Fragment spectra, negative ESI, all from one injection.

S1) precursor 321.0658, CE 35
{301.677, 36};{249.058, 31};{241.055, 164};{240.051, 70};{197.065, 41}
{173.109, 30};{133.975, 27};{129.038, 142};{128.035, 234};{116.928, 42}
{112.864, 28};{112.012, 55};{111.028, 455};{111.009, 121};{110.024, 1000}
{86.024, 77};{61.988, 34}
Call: C11H14NO10-; most likely C11H15NO10 as [M-H]-. No structure assigned. Likely class: Carboxylic acids and derivatives. The selected precursor is its M+1 isotope peak. Estimated probability 0.93. Retention time: 229 s.

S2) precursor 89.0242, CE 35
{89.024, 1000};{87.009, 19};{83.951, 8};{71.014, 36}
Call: Best ion formula, uncertain: C3H5O3-. Estimated probability 0.71. Retention time: 230 s.
Chance of each structure for C3H6O3 [M-H]-: 1,1-dihydroxypropan-2-one, CC(=O)C(O)O (8%) | Dihydroxyacetone, O=C(CO)CO (4%) | Lactic acid, CC(O)C(=O)O (3%) | none of these (85%)
Fragment ions: 89.024 precursor | 71.014 C3H3O2- (H2O lost)

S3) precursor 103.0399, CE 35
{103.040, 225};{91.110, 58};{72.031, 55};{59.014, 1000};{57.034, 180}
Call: Best ion formula, uncertain: C4H7O3-. Estimated probability 0.73. Retention time: 229 s.
Fragment ions: 103.040 precursor | 59.014 C2H3O2- (C2H4O lost) | 57.034 C3H5O- (CH2O2 lost)

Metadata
Organism: Homo sapiens
Acquired on: Thermo Fusion Tribrid Orbitrap
Run details: clinical group: ulcerative colitis; treatment: before FMT-AID; material: colon biopsy; sample source: Biopsy; factor: Pre-FMT; chromatography: Reversed phase; ACQUITY UPLC CSH C18 (100 x 1 mm, 1.7 um)
Data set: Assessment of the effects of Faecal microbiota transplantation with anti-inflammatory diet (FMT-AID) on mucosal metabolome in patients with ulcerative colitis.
